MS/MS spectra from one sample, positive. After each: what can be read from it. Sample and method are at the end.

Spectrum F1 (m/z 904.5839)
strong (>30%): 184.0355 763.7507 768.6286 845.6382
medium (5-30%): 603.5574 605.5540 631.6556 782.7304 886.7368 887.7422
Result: Ion formula probably C47H87NO13P+. Confidence 0.54. Eluted at 3661 s.
Fragment ions: m/z 184.0355 C4H11NO5P+; m/z 768.6286 C45H86NO8+ (C2HO5P lost)

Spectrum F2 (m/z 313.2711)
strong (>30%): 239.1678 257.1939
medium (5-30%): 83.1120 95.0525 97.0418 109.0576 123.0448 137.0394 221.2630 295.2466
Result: Ion formula probably C19H37O3+. A better scan would help confirm this. Some main peaks are unassigned, so the spectrum may be mixed. Eluted at 3620 s.

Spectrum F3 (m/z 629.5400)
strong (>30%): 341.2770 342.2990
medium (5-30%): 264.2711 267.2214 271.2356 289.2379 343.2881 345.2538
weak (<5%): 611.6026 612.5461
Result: Tentative formulas, best first: C36H73N2O6+ 0.10. Eluted at 3643 s.

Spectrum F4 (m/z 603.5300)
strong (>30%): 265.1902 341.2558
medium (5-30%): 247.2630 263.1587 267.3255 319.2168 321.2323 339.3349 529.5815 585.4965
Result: Ion formula probably C39H71O4+. A better scan would help confirm this. Some main peaks are unassigned, so the spectrum may be mixed. Eluted at 3684 s.

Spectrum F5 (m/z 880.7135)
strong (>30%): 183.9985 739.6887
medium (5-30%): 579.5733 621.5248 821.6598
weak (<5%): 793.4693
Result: Likely the lipid PC O-44:4 (C52H98NO7P, [M+H]+). A better scan would help confirm this. Confidence 0.78. Eluted at 3669 s.
Fragment ions: m/z 183.9985 C3H7NO6P+; m/z 739.6887 C50H91O3+ (C2H8NO4P lost); m/z 821.6598 C49H92NO6P+•

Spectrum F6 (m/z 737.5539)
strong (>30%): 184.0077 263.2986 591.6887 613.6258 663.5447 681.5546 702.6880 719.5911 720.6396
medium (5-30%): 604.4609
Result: Ion formula probably C42H78N2O6P+. A better scan would help confirm this. Eluted at 3647 s.

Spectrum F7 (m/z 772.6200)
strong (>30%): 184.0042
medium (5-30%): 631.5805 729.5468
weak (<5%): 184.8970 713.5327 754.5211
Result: Ion formula probably C44H87NO7P+. A better scan would help confirm this. Eluted at 3622 s.

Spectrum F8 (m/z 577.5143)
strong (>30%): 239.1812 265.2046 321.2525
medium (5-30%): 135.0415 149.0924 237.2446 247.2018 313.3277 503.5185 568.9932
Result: Composition C37H69O4+; not identified further. A better scan would help confirm this. Eluted at 3679 s.

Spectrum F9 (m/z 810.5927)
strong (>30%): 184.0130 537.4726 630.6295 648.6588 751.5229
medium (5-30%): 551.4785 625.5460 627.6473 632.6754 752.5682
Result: Ion formula probably C44H86NNaO8P+. Another ion of the same compound would help confirm this. Confidence 0.81. Eluted at 3706 s.
Fragment ions: m/z 184.0130 C5H8NNaO3P+; m/z 648.6588 C43H86NO2+ (CNaO6P lost); m/z 751.5229 C41H77NaO8P+ (C3H9N lost); m/z 752.5682 C44H81O7P+•

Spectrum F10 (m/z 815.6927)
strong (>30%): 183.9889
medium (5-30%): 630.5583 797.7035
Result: Ion formula probably C47H96N2O6P+. A better scan would help confirm this. Eluted at 3693 s.

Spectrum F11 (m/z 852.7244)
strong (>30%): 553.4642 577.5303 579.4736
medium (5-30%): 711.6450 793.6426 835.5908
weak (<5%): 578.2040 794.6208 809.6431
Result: Composition C51H98NO8+; not identified further. A better scan would help confirm this. Eluted at 3701 s.

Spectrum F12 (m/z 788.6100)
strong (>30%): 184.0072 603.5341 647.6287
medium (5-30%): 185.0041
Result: Ion formula probably C44H87NO8P+. A better scan would help confirm this. Eluted at 3656 s.

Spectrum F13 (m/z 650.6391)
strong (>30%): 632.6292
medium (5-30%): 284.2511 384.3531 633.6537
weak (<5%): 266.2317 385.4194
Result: Likely formula C42H83NO3 ([M+H]+, ion C42H84NO3+). Confidence 0.75. Eluted at 3640 s.
Fragment ions: m/z 632.6292 C42H82NO2+ (H2O lost)

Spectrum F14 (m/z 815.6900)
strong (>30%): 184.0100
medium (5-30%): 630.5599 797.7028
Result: Composition C47H96N2O6P+; not identified further. Eluted at 3633 s.

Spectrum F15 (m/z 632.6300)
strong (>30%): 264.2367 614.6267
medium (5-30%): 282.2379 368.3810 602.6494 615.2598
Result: Composition C42H82NO2+; not identified further. A better scan would help confirm this. Eluted at 3639 s.

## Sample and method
Sample origin: Homo sapiens
MS platform: LTQ Orbitrap Velos
Preparation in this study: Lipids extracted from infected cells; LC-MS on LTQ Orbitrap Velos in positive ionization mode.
Sample: treatment: mock infection; dose: MOI 5; strain: 2B4; method: lipidomics, positive ionization, LTQ Orbitrap Velos; time: 0 h post-infection; material: cells
Dataset: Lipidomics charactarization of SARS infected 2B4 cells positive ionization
